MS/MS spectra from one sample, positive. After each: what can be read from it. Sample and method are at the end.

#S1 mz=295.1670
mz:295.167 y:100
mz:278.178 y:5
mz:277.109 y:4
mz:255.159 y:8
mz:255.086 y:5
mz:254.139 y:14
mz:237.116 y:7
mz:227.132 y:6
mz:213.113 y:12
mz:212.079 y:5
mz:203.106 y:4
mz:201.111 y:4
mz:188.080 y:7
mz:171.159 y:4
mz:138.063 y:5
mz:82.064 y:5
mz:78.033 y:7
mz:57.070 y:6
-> Tentative composition C16H19N6+. Elutes at 2.9 min.

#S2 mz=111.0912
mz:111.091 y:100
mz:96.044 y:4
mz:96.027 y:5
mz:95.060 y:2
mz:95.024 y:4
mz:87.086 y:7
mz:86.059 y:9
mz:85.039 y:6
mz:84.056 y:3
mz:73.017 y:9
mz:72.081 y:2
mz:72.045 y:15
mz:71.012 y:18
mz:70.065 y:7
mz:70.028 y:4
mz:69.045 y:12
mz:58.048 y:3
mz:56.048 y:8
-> Mass differences fit C3H6 to 69.045. By mass alone: 72.081 C4H10N+, 70.065 C4H8N+, 69.045 C3H5N2+. Commonly read as 70.065 (proline immonium), though other structures fit. Formula: undetermined. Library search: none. Elutes at 2.9 min.

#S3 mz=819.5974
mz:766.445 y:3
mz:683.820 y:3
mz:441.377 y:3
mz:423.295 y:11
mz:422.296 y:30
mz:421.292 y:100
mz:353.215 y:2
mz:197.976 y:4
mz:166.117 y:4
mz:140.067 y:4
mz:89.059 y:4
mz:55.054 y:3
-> Tentative composition C46H84NaO10+. Elutes at 3.2 min.
Annotated peaks: 423.295 = C21H43O8+; 421.292 = C23H42NaO5+

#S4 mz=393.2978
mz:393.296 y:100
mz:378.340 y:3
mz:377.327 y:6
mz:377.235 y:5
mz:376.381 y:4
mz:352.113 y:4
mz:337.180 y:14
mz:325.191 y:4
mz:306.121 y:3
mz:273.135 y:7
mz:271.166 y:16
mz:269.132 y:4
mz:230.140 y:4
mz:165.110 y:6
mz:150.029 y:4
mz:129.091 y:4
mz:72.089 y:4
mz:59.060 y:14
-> Tentative composition C22H42NaO4+. The call may need more than this one scan. Elutes at 3.5 min.

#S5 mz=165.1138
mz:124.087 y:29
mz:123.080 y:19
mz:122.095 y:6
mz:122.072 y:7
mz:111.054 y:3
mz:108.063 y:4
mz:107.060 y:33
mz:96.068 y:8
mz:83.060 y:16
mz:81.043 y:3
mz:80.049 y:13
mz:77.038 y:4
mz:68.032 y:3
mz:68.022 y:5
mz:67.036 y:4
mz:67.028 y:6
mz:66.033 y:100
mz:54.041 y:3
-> C8H13N4+; most likely C8H12N4 as [M+H]+. No structure assigned. (p = 0.85). Elutes at 3.9 min.
Annotated peaks: 124.087 = C6H10N3+; 123.080 = C6H9N3+•; 122.072 = C6H8N3+; 107.060 = C6H7N2+; 83.060 = C4H7N2+; 80.049 = C5H6N+; 77.038 = C6H5+; 67.028 = C3H3N2+; 66.033 = C4H4N+

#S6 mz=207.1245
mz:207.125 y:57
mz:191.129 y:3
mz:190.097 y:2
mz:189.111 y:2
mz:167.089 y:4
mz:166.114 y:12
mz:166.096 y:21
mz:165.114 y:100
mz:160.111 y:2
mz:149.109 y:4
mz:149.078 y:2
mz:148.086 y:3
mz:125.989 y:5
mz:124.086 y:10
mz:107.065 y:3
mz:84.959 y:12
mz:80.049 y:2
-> C10H15N4O+; most likely C10H14N4O as [M+H]+. No structure assigned. (p = 0.84). Elutes at 3.9 min.
Annotated peaks: 207.125 = C10H15N4O+ precursor; 166.096 = C8H12N3O+; 165.114 = C8H13N4+; 124.086 = C6H10N3+

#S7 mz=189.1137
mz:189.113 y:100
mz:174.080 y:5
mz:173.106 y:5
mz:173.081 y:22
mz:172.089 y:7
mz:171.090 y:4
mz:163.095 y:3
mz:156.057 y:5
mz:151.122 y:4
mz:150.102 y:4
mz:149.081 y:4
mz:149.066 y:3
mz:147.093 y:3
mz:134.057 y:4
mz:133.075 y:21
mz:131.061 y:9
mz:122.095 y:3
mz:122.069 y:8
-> C10H13N4+; most likely C10H12N4 as [M+H]+. No structure assigned. Elutes at 3.9 min.

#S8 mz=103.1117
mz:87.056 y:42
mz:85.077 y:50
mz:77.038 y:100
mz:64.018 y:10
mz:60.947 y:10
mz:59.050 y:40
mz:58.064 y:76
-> Tentative composition C6H15O+. Elutes at 4.2 min.

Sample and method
Method: lipidomics CSH positive MS/MS
Run type: pooled QC
Project: Metabolomics Workbench ST000354 - GNPS - Metabolite comparison of mouse gastric tissue and glands
